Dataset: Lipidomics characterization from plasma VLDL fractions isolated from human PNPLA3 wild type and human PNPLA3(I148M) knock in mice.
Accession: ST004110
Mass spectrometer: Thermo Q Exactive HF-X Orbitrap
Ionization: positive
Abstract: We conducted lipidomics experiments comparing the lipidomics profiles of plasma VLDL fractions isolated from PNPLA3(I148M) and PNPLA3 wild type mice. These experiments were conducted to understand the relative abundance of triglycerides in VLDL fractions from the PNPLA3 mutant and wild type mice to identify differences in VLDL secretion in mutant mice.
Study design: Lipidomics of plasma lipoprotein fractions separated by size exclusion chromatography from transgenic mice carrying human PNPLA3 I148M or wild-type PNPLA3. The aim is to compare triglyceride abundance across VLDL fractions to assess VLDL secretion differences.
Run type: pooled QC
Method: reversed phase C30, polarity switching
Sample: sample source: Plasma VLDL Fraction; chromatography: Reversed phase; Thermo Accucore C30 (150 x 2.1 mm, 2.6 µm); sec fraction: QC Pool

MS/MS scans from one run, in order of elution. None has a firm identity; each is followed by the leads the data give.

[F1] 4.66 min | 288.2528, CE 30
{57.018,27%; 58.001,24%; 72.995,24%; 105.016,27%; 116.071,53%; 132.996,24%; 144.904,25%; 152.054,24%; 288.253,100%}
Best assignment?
Composition C16H34NO3+; not identified further.

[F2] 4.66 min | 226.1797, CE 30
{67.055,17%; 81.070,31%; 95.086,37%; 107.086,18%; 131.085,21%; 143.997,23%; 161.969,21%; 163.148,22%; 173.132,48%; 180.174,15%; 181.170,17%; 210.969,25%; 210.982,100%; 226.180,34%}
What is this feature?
Tentative composition C13H24NO2+.

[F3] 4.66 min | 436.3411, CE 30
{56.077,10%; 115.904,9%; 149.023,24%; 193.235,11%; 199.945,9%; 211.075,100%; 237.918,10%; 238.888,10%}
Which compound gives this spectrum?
Tentative composition C26H46NO4+. This scan alone may not settle the call.

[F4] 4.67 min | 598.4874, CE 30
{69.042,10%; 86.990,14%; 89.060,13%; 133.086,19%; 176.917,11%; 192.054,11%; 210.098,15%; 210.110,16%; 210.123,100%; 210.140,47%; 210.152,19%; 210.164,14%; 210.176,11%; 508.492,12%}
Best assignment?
Tentative composition C31H68NO9+. This scan alone may not settle the call.

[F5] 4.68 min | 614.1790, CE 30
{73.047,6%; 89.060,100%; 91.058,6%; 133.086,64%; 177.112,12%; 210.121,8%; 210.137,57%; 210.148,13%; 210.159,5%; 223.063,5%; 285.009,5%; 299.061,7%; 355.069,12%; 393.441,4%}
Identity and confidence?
By mass alone: 133.086 C6H13O3+, 89.060 C4H9O2+. No confident formula. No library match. The spectrum may be mixed.

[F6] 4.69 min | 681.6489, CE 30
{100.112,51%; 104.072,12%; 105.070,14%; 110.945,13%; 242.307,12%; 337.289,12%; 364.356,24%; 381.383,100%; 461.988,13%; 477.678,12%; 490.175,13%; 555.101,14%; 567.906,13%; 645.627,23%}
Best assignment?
Tentative composition C42H85N2O4+. (p = 0.82).
Annotated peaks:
  100.112: C6H14N+
  104.072: C4H10NO2+
  105.070: C8H9+
  337.289: C25H37+
  381.383: C24H49N2O+
Ranked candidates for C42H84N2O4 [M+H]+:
  CCCCCCC(O)CCCCCCCCCCC(=O)NCCCCCCNC(=O)CCCCCCCCCCC(O)CCCCCC 42%
  not listed 58%

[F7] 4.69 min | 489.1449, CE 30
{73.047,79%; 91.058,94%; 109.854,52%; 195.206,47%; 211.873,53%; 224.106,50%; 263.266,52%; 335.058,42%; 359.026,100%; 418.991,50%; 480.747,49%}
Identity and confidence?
Reads as siloxane background ion. This scan alone may not settle the call. (p = 0.93)

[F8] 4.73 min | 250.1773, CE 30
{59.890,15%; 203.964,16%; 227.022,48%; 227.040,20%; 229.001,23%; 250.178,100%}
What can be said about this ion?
Composition C13H25NNaO2+; not identified further. This ion alone may not settle the call. Much of the strong signal is not assigned to this ion.

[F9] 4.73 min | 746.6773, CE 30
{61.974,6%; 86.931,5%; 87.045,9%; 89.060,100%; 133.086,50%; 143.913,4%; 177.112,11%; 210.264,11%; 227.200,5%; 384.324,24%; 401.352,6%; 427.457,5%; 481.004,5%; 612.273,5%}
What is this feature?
By mass alone: 133.086 C6H13O3+, 89.060 C4H9O2+, 87.045 C4H7O2+. No confident formula. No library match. The spectrum may be mixed.

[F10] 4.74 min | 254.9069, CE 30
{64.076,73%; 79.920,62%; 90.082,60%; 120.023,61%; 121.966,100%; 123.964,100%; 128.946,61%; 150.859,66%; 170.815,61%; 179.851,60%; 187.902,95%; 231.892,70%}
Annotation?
Reads as inorganic or metal-containing ion. (p = 0.65)

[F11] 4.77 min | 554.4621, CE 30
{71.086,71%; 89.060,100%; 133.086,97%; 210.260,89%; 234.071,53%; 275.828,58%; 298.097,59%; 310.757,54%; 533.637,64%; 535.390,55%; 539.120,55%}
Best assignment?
Tentative composition C29H64NO8+. Much of the strong signal is not assigned to this ion. The spectrum may be mixed.

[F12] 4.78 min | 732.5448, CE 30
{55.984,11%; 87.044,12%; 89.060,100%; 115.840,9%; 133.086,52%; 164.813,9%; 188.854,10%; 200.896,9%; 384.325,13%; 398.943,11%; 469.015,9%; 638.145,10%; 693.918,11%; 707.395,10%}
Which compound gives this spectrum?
Tentative composition C36H78NO13+. This scan alone may not settle the call. (p = 0.72).
Annotated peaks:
  87.044: C4H7O2+
  89.060: C4H9O2+
  133.086: C6H13O3+
Ranked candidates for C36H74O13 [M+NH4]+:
  CCCCCCCCCCCCOCCOCCOCCOCCOCCOCCOCCOCCOCCOCCOCCOCCO 13%
  CCCCCCCOCCOCCOCCOCCOCCOCCOCCOCCOCCOCCOCCOCCOCCCCC 4%
  CCCCCCOCCOCCOCCOCCOCCOCCOCCOCCOCCOCCOCCOCCOCCCCCC 3%
  not listed 80%

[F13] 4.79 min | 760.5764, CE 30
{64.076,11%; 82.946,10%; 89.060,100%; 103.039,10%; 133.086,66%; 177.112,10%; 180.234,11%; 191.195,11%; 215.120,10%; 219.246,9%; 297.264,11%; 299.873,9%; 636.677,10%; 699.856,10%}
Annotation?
Tentatively CCCCCCCCCCCCCCOCCOCCOCCOCCOCCOCCOCCOCCOCCOCCOCCOCCO or a related isomer (C38H78O13, [M+NH4]+). Likely class: Organooxygen compounds. This scan alone may not settle the call. (p = 0.59).
Annotated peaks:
  89.060: C4H9O2+
  103.039: C4H7O3+
  133.086: C6H13O3+
  177.112: C8H17O4+
Ranked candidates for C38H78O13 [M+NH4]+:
  CCCCCCCCCCCCCCOCCOCCOCCOCCOCCOCCOCCOCCOCCOCCOCCOCCO 59%
  not listed 41%

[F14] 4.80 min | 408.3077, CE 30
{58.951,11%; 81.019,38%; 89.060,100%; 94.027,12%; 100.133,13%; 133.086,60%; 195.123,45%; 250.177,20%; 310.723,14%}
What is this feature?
By mass alone: 133.086 C6H13O3+, 89.060 C4H9O2+. No confident formula. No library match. The spectrum may be mixed.

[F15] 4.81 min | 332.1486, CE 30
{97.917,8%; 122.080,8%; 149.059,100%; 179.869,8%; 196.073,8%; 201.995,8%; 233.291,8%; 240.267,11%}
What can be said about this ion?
Tentative composition C18H22NO5+. (p = 0.74).
Annotated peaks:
  149.059: C9H9O2+

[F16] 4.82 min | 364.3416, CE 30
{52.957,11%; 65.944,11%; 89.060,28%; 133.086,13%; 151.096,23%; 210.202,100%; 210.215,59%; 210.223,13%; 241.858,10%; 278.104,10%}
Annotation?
By mass alone: 151.096 C6H15O4+, 133.086 C6H13O3+, 89.060 C4H9O2+. No confident formula. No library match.

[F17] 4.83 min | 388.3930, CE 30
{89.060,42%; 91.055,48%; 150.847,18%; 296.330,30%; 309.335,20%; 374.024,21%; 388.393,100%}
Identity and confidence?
N-Benzyldimethylstearyl ammonium, CCCCCCCCCCCCCCCCCC[N+](C)(C)Cc1ccccc1 or a close isomer (C27H50N, [M]+). The spectrum may be mixed.

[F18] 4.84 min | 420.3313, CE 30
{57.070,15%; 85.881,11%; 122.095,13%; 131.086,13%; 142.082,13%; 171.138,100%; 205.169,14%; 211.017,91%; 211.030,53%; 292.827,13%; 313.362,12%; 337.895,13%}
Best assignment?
Tentative composition C22H46NO6+.

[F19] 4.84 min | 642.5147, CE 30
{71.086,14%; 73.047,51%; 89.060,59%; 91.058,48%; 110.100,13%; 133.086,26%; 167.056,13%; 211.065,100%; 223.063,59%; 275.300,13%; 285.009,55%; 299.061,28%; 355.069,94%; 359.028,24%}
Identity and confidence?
Reads as siloxane background ion. (p = 0.95) The spectrum may be mixed.

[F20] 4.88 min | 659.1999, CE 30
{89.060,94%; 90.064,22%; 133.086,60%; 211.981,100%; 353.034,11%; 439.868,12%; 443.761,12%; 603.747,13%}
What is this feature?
By mass alone: 133.086 C6H13O3+, 89.060 C4H9O2+. No confident formula. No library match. The spectrum may be mixed.

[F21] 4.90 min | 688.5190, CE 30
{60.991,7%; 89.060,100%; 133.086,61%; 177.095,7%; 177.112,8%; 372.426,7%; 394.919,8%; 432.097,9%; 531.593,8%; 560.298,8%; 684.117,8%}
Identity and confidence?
By mass alone: 133.086 C6H13O3+, 89.060 C4H9O2+. No confident formula. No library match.

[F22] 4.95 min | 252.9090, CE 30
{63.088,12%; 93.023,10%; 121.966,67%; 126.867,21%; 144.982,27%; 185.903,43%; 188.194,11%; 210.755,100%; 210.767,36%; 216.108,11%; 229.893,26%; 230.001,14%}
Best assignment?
Reads as inorganic or metal-containing ion. (p = 0.65)

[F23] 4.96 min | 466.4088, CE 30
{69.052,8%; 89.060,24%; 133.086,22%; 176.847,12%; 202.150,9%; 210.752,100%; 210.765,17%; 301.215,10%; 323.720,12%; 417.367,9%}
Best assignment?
By mass alone: 133.086 C6H13O3+, 89.060 C4H9O2+. No confident formula. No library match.

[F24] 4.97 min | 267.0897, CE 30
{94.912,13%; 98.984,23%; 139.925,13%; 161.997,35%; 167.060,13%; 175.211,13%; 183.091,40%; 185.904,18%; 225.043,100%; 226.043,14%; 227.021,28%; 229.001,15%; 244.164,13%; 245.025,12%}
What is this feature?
Reads as siloxane background ion. (p = 0.95)

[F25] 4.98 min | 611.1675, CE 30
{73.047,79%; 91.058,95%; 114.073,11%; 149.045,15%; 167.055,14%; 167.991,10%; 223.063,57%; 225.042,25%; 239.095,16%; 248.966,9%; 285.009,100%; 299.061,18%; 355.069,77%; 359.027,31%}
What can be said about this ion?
Reads as siloxane background ion. (p = 0.95)

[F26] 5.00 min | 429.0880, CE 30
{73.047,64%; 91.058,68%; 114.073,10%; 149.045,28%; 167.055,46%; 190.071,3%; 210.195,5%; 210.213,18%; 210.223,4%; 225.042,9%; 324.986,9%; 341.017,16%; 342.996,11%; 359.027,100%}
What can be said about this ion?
Reads as siloxane background ion. (p = 0.95)

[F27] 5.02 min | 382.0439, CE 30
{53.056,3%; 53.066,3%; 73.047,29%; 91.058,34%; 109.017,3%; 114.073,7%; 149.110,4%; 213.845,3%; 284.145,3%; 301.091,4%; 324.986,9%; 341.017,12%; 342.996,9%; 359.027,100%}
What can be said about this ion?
Reads as siloxane background ion. (p = 0.95)

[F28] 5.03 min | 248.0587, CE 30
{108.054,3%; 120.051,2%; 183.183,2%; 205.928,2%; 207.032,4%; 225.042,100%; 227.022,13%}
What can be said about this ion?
Reads as siloxane background ion. (p = 0.95)

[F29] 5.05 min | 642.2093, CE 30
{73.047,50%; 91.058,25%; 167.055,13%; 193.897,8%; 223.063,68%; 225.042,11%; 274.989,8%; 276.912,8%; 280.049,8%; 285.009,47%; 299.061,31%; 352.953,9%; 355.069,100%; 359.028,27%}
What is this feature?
Reads as siloxane background ion. (p = 0.95)
